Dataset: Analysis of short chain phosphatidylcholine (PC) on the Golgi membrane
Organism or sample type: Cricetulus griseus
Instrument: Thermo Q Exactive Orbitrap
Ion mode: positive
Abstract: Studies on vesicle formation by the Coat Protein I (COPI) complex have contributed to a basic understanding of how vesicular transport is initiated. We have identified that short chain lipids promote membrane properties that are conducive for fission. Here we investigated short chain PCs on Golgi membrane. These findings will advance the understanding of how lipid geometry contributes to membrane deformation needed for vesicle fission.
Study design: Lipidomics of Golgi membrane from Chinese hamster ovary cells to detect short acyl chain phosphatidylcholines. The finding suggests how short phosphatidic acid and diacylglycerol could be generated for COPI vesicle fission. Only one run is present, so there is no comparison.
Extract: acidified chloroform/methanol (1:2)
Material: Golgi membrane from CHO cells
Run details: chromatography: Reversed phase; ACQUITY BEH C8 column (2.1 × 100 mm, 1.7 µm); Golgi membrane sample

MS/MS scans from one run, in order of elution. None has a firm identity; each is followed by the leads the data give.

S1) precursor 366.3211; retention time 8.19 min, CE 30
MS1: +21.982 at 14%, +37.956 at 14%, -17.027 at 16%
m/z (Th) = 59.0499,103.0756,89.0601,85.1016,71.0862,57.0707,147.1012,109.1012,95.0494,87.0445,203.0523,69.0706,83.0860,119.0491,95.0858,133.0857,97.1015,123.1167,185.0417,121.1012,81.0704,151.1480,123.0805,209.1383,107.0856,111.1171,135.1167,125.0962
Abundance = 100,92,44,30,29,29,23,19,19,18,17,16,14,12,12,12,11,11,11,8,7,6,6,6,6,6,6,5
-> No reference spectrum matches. No formula scored well. Small ions: 151.1480 C11H19+, 135.1167 C10H15+, 125.0962 C8H13O+, 123.0805 C8H11O+, 121.1012 C9H13+, 111.1171 C8H15+, 109.1012 C8H13+, 107.0856 C8H11+, 103.0756 C5H11O2+, 97.1015 C7H13+, 95.0858 C7H11+, 95.0494 C6H7O+, 89.0601 C4H9O2+, 87.0445 C4H7O2+, 85.1016 C6H13+, 83.0860 C6H11+, 81.0704 C6H9+, 71.0862 C5H11+, 69.0706 C5H9+. Often a marker: 89.0601 (polyethylene glycol unit); isomers are possible.

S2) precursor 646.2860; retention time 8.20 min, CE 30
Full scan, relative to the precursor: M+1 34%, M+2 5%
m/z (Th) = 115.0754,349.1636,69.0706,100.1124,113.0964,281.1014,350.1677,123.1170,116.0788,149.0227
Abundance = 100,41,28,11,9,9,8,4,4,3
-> Best ion formula, uncertain: C33H44NO12+. Estimated probability 0.51.
Annotated peaks: 69.0706 C5H9+; 113.0964 C7H13O+; 115.0754 C6H11O2+

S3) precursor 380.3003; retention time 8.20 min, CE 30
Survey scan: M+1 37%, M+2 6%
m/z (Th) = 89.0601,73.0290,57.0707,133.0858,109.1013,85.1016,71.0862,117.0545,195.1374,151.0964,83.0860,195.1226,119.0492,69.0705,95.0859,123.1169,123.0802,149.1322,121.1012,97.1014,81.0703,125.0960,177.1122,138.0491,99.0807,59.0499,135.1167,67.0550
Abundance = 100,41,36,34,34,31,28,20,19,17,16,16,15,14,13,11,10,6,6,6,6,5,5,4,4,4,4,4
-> Best ion formula, uncertain: C19H42NO6+. Estimated probability 0.59.
Annotated peaks: 57.0707 C4H9+; 59.0499 C3H7O+; 67.0550 C5H7+; 69.0705 C5H9+; 71.0862 C5H11+; 73.0290 C3H5O2+; 81.0703 C6H9+; 83.0860 C6H11+; 85.1016 C6H13+; 89.0601 C4H9O2+; 95.0859 C7H11+; 97.1014 C7H13+; 99.0807 C6H11O+; 109.1013 C8H13+; 117.0545 C5H9O3+; 119.0492 C8H7O+; 121.1012 C9H13+; 123.0802 C8H11O+; 125.0960 C8H13O+; 133.0858 C6H13O3+; 135.1167 C10H15+; 149.1322 C11H17+; 151.0964 C6H15O4+; 177.1122 C8H17O4+; 195.1226 C8H19O5+; 195.1374 C12H19O2+

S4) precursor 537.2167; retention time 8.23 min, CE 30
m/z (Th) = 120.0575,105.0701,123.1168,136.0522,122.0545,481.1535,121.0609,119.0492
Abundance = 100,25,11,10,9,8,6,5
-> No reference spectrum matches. No formula scored well. Small ions: 105.0701 C8H9+. The spectrum may be mixed.

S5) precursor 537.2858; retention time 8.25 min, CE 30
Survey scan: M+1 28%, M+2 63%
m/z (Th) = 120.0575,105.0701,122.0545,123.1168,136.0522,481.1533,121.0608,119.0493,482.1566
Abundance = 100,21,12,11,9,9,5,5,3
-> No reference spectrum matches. No formula scored well. Small ions: 105.0701 C8H9+.

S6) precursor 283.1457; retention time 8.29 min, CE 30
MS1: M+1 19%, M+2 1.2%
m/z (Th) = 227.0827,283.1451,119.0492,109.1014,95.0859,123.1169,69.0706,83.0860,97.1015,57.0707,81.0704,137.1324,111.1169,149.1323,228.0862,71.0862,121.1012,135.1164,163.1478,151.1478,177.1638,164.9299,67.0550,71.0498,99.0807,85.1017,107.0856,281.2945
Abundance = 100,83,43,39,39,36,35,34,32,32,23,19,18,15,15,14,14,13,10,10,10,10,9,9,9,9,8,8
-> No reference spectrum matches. Ranked ion formulas (unconfirmed): C15H24O3P+ (87% of fragment height). Neutral losses: C4H8 to 227.0827. Small ions: 163.1478 C12H19+, 151.1478 C11H19+, 149.1323 C11H17+, 137.1324 C10H17+, 121.1012 C9H13+, 111.1169 C8H15+, 109.1014 C8H13+, 107.0856 C8H11+, 99.0807 C6H11O+, 97.1015 C7H13+, 95.0859 C7H11+, 85.1017 C6H13+, 83.0860 C6H11+, 81.0704 C6H9+, 71.0862 C5H11+, 71.0498 C4H7O+, 69.0706 C5H9+, 67.0550 C5H7+.

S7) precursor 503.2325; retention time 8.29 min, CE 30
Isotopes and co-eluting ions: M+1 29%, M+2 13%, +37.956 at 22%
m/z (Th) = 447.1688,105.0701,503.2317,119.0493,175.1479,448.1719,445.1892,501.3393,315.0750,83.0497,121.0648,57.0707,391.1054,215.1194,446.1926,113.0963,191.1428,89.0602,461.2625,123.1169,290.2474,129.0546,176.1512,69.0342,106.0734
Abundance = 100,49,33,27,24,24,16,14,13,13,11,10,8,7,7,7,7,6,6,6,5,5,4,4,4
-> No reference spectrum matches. No formula scored well. Small ions: 121.0648 C8H9O+, 113.0963 C7H13O+, 105.0701 C8H9+, 89.0602 C4H9O2+, 83.0497 C5H7O+.

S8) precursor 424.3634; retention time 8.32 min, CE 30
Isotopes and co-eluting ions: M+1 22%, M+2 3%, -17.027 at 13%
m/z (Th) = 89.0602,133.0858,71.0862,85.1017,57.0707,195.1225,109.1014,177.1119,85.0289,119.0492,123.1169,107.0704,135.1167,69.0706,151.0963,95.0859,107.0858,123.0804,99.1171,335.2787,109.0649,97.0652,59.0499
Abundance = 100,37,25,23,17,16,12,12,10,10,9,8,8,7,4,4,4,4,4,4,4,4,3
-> Likely Laureth-5, CCCCCCCCCCCCOCCOCCOCCOCCOCCO or a close isomer (C22H46O6, [M+NH4]+). Estimated probability 0.81.
Annotated peaks: 57.0707 C4H9+; 69.0706 C5H9+; 71.0862 C5H11+; 85.0289 C4H5O2+; 85.1017 C6H13+; 95.0859 C7H11+; 107.0704 C4H11O3+; 109.1014 C8H13+; 119.0492 C8H7O+; 135.1167 C10H15+; 151.0963 C6H15O4+; 195.1225 C8H19O5+
Ranked candidates for C22H46O6 [M+NH4]+: Laureth-5, CCCCCCCCCCCCOCCOCCOCCOCCOCCO: 0.32; none of these: 0.68

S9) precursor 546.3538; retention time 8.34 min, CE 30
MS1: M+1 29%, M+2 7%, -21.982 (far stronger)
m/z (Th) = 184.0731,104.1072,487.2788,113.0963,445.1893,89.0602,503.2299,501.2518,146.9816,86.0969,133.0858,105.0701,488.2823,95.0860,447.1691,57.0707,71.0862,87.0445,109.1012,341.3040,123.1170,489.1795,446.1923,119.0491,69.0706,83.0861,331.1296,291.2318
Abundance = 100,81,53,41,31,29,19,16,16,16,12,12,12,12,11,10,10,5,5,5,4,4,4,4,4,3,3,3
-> Best ion formula, uncertain: C26H54NNaO7P+. Estimated probability 0.89.
Annotated peaks: 57.0707 C4H9+; 71.0862 C5H11+; 86.0969 C5H12N+; 87.0445 C4H7O2+; 95.0860 C7H11+; 104.1072 C5H14NO+; 105.0701 C8H9+; 109.1012 C8H13+; 113.0963 C7H13O+; 119.0491 C8H7O+; 146.9816 C2H5NaO4P+; 487.2788 C23H45NaO7P+ (C3H9N lost)

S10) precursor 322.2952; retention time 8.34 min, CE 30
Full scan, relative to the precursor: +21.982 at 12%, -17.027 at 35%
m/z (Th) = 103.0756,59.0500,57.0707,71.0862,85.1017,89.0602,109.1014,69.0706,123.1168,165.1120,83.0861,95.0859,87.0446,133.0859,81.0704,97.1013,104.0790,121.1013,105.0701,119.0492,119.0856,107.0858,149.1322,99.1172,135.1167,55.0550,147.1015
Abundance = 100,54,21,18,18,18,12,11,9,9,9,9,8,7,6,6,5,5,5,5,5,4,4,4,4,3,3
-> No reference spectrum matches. No formula scored well. Small ions: 109.1014 C8H13+, 103.0756 C5H11O2+, 97.1013 C7H13+, 95.0859 C7H11+, 89.0602 C4H9O2+, 87.0446 C4H7O2+, 85.1017 C6H13+, 83.0861 C6H11+, 81.0704 C6H9+, 71.0862 C5H11+, 69.0706 C5H9+. Often a marker: 89.0602 (polyethylene glycol unit); isomers are possible.

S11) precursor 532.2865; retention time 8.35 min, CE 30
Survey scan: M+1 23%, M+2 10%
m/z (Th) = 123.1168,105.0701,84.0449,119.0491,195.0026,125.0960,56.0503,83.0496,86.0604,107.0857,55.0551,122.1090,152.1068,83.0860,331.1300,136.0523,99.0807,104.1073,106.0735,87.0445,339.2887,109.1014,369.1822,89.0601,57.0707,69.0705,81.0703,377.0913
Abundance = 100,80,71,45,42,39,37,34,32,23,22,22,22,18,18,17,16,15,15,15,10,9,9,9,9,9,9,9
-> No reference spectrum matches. No formula scored well. Small ions: 125.0960 C8H13O+, 109.1014 C8H13+, 107.0857 C8H11+, 105.0701 C8H9+, 104.1073 C5H14NO+, 99.0807 C6H11O+, 89.0601 C4H9O2+, 87.0445 C4H7O2+, 86.0604 C4H8NO+, 84.0449 C4H6NO+, 83.0860 C6H11+, 83.0496 C5H7O+, 81.0703 C6H9+, 69.0705 C5H9+. Often a marker: 104.1073 (choline), 84.0449 (glutamate or glutamine fragment); isomers are possible.

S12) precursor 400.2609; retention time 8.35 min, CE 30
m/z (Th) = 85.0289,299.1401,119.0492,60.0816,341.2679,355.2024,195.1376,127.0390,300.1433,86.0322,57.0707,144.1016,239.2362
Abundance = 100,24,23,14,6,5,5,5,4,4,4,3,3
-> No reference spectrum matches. Ranked ion formulas (unconfirmed): C21H39NO4P+ (54% of fragment height). If C21H39NO4P+: assigned ions: 119.0492 C8H7O+, 60.0816 C3H10N+. The spectrum may be mixed.

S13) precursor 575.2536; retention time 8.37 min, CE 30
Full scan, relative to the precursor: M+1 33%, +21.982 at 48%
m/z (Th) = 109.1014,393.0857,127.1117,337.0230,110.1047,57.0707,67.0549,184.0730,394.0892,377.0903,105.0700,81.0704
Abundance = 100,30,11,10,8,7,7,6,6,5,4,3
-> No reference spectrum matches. No formula scored well. Small ions: 127.1117 C8H15O+, 109.1014 C8H13+, 67.0549 C5H7+.

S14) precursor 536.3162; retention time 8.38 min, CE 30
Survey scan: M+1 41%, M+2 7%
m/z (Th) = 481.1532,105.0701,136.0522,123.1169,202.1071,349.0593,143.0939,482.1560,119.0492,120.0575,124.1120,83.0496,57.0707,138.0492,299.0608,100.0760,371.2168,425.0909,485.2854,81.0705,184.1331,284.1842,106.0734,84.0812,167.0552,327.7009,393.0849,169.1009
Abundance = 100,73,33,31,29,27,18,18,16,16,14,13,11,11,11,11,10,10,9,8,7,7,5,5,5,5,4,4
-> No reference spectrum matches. No formula scored well. Small ions: 124.1120 C8H14N+, 105.0701 C8H9+, 100.0760 C5H10NO+, 84.0812 C5H10N+, 83.0496 C5H7O+, 81.0705 C6H9+.

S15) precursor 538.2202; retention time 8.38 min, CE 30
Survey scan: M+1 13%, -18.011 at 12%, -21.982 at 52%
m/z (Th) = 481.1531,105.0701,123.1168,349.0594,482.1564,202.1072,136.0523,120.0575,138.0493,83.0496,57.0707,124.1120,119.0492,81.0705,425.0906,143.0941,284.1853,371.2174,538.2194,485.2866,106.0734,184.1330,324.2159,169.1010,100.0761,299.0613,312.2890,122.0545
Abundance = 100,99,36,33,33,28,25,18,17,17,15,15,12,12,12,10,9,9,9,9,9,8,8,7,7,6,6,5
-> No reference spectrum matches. No formula scored well. Small ions: 169.1010 C13H13+, 124.1120 C8H14N+, 105.0701 C8H9+, 100.0761 C5H10NO+, 83.0496 C5H7O+, 81.0705 C6H9+.
